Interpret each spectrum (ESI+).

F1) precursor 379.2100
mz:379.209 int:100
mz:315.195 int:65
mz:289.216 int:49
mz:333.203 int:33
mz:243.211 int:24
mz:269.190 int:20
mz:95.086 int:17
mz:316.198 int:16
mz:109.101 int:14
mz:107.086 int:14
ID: Losses from the precursor: CH2O2 + H2O to 315.195. Small ions: 109.101 C8H13+, 107.086 C8H11+, 95.086 C7H11+. Retention time: 4.6 min.

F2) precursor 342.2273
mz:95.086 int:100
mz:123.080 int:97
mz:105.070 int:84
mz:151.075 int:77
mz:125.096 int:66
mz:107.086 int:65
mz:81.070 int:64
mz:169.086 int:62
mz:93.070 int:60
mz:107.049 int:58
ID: Tentative composition C18H32NO5+. This ion alone may not settle the call. (p = 0.76). Retention time: 4.6 min.
Annotated peaks: 81.070 = C6H9+; 93.070 = C7H9+; 95.086 = C7H11+; 105.070 = C8H9+; 107.049 = C7H7O+; 107.086 = C8H11+; 123.080 = C8H11O+; 125.096 = C8H13O+; 151.075 = C9H11O2+ loss of C9H21NO3; 169.086 = C9H13O3+ loss of C9H19NO2

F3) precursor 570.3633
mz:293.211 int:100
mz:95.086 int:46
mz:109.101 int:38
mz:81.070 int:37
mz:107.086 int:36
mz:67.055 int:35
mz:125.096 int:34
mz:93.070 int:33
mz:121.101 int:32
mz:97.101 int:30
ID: Tentative composition C30H52NO9+. This ion alone may not settle the call. (p = 0.78). Retention time: 5.0 min.
Annotated peaks: 67.055 = C5H7+; 81.070 = C6H9+; 93.070 = C7H9+; 95.086 = C7H11+; 97.101 = C7H13+; 107.086 = C8H11+; 109.101 = C8H13+; 121.101 = C9H13+; 125.096 = C8H13O+; 293.211 = C18H29O3+

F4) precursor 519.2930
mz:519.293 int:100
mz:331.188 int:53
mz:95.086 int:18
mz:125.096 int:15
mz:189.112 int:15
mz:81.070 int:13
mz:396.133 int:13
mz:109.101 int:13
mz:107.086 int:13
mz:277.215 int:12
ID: Small ions: 109.101 C8H13+, 107.086 C8H11+, 95.086 C7H11+, 81.070 C6H9+. Retention time: 4.8 min.

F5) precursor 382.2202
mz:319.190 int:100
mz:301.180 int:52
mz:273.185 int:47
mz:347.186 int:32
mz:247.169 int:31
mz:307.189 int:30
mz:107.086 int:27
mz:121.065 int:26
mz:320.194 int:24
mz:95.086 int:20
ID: Losses from the precursor: C2H5NO2 to 307.189. Tentative formulas, best first: C20H32NO6+, score 0.56. Top candidate: [M+NH4]+ of C20H28O6. If C20H32NO6+: main product ions: 347.186 C20H27O5+, 319.190 C19H27O4+, 307.189 C18H27O4+, 301.180 C19H25O3+, 273.185 C18H25O2+, 247.169 C16H23O2+, 121.065 C8H9O+, 107.086 C8H11+, 95.086 C7H11+. Retention time: 4.1 min.

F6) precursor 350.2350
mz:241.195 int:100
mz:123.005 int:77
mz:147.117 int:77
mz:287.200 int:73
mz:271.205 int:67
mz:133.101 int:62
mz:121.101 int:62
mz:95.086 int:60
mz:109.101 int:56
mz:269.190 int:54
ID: Small ions: 147.117 C11H15+, 133.101 C10H13+, 121.101 C9H13+, 109.101 C8H13+, 95.086 C7H11+. Retention time: 5.2 min.

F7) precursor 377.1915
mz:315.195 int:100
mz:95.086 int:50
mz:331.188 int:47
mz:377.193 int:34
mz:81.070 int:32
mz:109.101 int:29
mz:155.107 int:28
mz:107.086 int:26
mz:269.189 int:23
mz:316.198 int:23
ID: Tentative composition C19H30NaO6+. This ion alone may not settle the call. (p = 0.74). Retention time: 4.3 min.
Annotated peaks: 81.070 = C6H9+; 95.086 = C7H11+; 107.086 = C8H11+; 109.101 = C8H13+; 155.107 = C9H15O2+; 331.188 = C18H28NaO4+ loss of CH2O2; 377.193 = precursor

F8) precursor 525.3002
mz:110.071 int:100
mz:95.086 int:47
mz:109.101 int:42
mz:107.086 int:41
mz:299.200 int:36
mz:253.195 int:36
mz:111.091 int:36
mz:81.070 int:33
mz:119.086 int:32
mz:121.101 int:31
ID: Small ions: 121.101 C9H13+, 119.086 C9H11+, 111.091 C6H11N2+, 109.101 C8H13+, 107.086 C8H11+, 95.086 C7H11+, 81.070 C6H9+. Retention time: 4.8 min.

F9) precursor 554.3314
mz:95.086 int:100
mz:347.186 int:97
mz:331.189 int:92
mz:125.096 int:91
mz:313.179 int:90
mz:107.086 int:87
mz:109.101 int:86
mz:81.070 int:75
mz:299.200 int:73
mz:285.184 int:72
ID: Tentative composition C29H48NO9+. (p = 0.76). Retention time: 4.9 min.
Annotated peaks: 81.070 = C6H9+; 95.086 = C7H11+; 107.086 = C8H11+; 109.101 = C8H13+; 125.096 = C8H13O+; 285.184 = C19H25O2+; 299.200 = C20H27O2+; 331.189 = C20H27O4+; 347.186 = C20H27O5+

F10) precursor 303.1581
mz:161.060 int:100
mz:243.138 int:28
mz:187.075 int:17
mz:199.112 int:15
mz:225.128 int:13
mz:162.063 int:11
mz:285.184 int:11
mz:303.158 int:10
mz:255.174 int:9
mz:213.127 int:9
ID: C18H23O4+; most likely C18H22O4 as [M+H]+. No structure assigned. (p = 0.73). Retention time: 4.5 min.
Annotated peaks: 161.060 = C10H9O2+ loss of C8H14O2; 187.075 = C12H11O2+ loss of C6H12O2; 199.112 = C14H15O+ loss of C4H8O3; 213.127 = C15H17O+ loss of C3H6O3; 225.128 = C16H17O+ loss of C2H6O3; 243.138 = C16H19O2+ loss of C2H4O2; 303.158 = precursor
Ranked candidates for C18H22O4 [M+H]+: 0.10 COC(=O)C1(C)CCCC2(C)c3ccc(O)cc3C(=O)CC12; 0.08 COC(=O)C1(C)CCCC2(C)c3cc(O)c(O)cc3C=CC12; 0.03 COC(=O)C1(C)CCCC2(C)c3cc(O)ccc3C(=O)CC12 (in silico); 0.79 not listed

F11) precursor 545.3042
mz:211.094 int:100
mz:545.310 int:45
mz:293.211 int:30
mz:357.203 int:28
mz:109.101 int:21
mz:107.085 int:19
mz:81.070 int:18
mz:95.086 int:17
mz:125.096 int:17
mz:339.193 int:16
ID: Small ions: 109.101 C8H13+, 107.085 C8H11+, 95.086 C7H11+, 81.070 C6H9+. Retention time: 4.7 min.

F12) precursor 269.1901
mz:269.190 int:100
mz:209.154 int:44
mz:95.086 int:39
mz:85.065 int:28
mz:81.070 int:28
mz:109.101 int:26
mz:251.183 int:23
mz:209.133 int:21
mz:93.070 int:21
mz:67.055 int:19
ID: Tentative composition C19H25O+. (p = 0.57). Retention time: 4.3 min.
Annotated peaks: 67.055 = C5H7+; 81.070 = C6H9+ loss of C13H16O; 85.065 = C5H9O+ loss of C14H16; 93.070 = C7H9+ loss of C12H16O; 95.086 = C7H11+ loss of C12H14O; 109.101 = C8H13+ loss of C11H12O; 209.133 = C16H17+ loss of C3H8O; 269.190 = precursor

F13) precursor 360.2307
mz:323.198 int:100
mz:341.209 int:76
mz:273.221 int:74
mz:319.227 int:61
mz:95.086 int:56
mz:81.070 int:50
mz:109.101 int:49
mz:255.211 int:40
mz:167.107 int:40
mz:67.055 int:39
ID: Small ions: 109.101 C8H13+, 95.086 C7H11+, 81.070 C6H9+, 67.055 C5H7+. Retention time: 4.4 min.

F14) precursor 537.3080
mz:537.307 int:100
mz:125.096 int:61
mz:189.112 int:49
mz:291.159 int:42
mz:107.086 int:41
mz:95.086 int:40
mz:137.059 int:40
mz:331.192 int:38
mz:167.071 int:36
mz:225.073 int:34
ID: Small ions: 107.086 C8H11+, 95.086 C7H11+. Retention time: 4.2 min.

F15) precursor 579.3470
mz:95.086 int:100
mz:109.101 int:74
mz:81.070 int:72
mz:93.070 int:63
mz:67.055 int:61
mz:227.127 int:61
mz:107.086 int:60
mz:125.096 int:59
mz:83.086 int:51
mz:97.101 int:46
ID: Small ions: 109.101 C8H13+, 107.086 C8H11+, 97.101 C7H13+, 95.086 C7H11+, 93.070 C7H9+, 83.086 C6H11+, 81.070 C6H9+, 67.055 C5H7+. Tentative formulas, best first: C27H51N2O11+, score 0.08. Retention time: 4.9 min.

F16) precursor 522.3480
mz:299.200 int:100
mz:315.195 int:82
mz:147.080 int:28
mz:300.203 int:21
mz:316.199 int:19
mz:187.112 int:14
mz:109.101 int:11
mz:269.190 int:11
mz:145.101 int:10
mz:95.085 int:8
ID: Small ions: 145.101 C11H13+, 109.101 C8H13+, 95.085 C7H11+. Retention time: 5.0 min.

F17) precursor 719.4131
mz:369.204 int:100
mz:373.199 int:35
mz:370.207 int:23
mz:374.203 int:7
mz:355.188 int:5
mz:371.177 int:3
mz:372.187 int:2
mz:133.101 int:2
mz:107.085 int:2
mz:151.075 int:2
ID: Tentative formulas, best first: C36H64O12P+, score 0.23. Retention time: 4.4 min.

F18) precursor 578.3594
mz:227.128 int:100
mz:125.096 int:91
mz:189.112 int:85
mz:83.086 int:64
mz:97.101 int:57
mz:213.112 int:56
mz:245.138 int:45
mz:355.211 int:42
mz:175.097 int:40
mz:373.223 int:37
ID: Small ions: 125.096 C8H13O+, 97.101 C7H13+, 83.086 C6H11+. Retention time: 4.6 min.

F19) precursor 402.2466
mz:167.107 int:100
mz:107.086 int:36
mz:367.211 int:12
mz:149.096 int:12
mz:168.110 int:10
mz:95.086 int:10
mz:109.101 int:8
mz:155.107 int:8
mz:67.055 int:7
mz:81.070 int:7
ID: C20H36NO7+; most likely C20H32O7 as [M+NH4]+. No structure assigned. (p = 0.89). Retention time: 4.2 min.
Annotated peaks: 67.055 = C5H7+; 81.070 = C6H9+; 95.086 = C7H11+; 107.086 = C8H11+; 109.101 = C8H13+; 149.096 = C10H13O+; 155.107 = C9H15O2+; 167.107 = C10H15O2+; 367.211 = C20H31O6+ loss of H2O + NH3

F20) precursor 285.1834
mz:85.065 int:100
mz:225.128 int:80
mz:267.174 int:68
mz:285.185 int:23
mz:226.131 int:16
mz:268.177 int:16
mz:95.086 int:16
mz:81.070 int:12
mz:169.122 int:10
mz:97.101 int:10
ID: Tentative composition C19H25O2+. (p = 0.79). Retention time: 4.8 min.
Annotated peaks: 81.070 = C6H9+; 85.065 = C5H9O+; 95.086 = C7H11+ loss of C12H14O2; 97.101 = C7H13+ loss of C12H12O2; 169.122 = C10H17O2+ loss of C9H8; 225.128 = C16H17O+ loss of C3H8O; 267.174 = C19H23O+ loss of H2O; 285.185 = precursor

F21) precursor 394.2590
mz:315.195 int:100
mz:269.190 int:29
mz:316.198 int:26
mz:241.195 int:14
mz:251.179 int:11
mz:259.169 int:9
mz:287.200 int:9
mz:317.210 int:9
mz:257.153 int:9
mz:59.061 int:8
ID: C22H36NO5+; most likely C22H32O5 as [M+NH4]+. No structure assigned. (p = 0.85). Retention time: 4.6 min.
Annotated peaks: 241.195 = C18H25+ loss of C4H11NO5; 251.179 = C19H23+ loss of C3H13NO5; 259.169 = C17H23O2+ loss of C5H13NO3; 269.190 = C19H25O+ loss of C3H11NO4; 287.200 = C19H27O2+ loss of C3H9NO3; 315.195 = C20H27O3+ loss of C2H9NO2; 317.210 = C20H29O3+ loss of C2H7NO2

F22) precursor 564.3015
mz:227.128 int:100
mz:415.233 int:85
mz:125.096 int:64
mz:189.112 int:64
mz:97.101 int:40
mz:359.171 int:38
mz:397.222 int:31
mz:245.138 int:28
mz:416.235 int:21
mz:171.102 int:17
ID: Tentative composition C26H46NO12+. This spectrum alone may not be enough to confirm it. (p = 0.56). Retention time: 4.3 min.
Annotated peaks: 97.101 = C7H13+; 125.096 = C8H13O+; 171.102 = C9H15O3+; 189.112 = C9H17O4+; 227.128 = C12H19O4+; 245.138 = C12H21O5+; 359.171 = C17H27O8+; 397.222 = C21H33O7+ loss of C5H13NO5; 415.233 = C21H35O8+ loss of C5H11NO4

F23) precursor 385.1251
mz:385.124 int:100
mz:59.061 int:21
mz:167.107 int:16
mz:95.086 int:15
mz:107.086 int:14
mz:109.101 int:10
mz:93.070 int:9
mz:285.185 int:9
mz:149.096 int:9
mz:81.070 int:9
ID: C19H22NaO7+; most likely C19H22O7 as [M+Na]+. No structure assigned. (p = 0.91). Retention time: 4.1 min.
Annotated peaks: 81.070 = C6H9+; 93.070 = C7H9+; 95.086 = C7H11+; 107.086 = C8H11+; 109.101 = C8H13+; 149.096 = C10H13O+; 167.107 = C10H15O2+; 385.124 = precursor

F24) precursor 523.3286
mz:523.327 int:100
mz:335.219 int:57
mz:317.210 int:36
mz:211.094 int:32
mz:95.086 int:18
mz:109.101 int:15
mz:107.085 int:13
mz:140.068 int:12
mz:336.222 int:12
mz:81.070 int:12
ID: Tentative composition C29H47O8+. This ion alone may not settle the call. (p = 0.61). Retention time: 4.7 min.
Annotated peaks: 81.070 = C6H9+; 95.086 = C7H11+; 107.085 = C8H11+; 109.101 = C8H13+; 317.210 = C20H29O3+; 523.327 = precursor

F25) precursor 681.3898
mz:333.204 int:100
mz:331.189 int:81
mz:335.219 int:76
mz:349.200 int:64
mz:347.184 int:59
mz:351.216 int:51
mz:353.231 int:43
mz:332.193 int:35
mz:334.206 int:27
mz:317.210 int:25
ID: Unknown. Retention time: 4.2 min.

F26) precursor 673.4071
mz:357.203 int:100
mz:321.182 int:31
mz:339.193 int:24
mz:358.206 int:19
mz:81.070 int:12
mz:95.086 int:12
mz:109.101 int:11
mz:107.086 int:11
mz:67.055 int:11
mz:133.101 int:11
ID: Tentative composition C40H58NaO7+. This ion alone may not settle the call. (p = 0.65). Retention time: 5.0 min.
Annotated peaks: 67.055 = C5H7+; 81.070 = C6H9+; 95.086 = C7H11+; 107.086 = C8H11+; 109.101 = C8H13+; 133.101 = C10H13+; 321.182 = C20H26NaO2+; 339.193 = C20H28NaO3+; 357.203 = C20H30NaO4+

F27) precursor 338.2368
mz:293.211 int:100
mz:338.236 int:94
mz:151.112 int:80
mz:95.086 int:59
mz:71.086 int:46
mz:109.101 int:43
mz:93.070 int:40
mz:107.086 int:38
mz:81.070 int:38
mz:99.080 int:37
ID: Small ions: 109.101 C8H13+, 107.086 C8H11+, 99.080 C6H11O+, 95.086 C7H11+, 93.070 C7H9+, 81.070 C6H9+, 71.086 C5H11+. Retention time: 4.5 min.

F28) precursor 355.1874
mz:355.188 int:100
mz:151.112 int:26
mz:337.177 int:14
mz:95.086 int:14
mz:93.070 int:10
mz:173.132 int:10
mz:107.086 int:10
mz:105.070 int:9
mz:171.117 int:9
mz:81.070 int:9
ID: C20H28NaO4+; most likely C20H28O4 as [M+Na]+. No structure assigned. (p = 0.77). Retention time: 4.5 min.
Annotated peaks: 81.070 = C6H9+; 93.070 = C7H9+; 95.086 = C7H11+; 105.070 = C8H9+; 107.086 = C8H11+; 151.112 = C10H15O+; 171.117 = C13H15+ loss of C7H13NaO4; 173.132 = C13H17+ loss of C7H11NaO4; 337.177 = C20H26NaO3+ loss of H2O; 355.188 = precursor

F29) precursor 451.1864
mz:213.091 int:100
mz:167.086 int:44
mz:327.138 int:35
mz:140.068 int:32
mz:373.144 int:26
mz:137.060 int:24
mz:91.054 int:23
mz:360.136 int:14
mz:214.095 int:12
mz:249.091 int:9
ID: Small ions: 91.054 C7H7+. Retention time: 4.5 min.

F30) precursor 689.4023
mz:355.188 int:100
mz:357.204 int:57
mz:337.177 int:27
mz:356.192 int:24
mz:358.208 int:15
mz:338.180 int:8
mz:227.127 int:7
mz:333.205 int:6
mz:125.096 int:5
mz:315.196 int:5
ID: Small ions: 125.096 C8H13O+. Tentative formulas, best first: C35H62O11P+, score 0.19. Retention time: 4.5 min.

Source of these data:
Organism or sample type: Mus musculus
Mass spectrometer: Q Exactive
Study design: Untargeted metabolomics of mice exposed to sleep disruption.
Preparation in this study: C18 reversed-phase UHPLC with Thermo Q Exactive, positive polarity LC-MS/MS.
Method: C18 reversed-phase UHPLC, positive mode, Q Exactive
Strain: C57BL/6N
Treatment: sleep disruption (group not specified)
Dataset: ONR MouseStudy
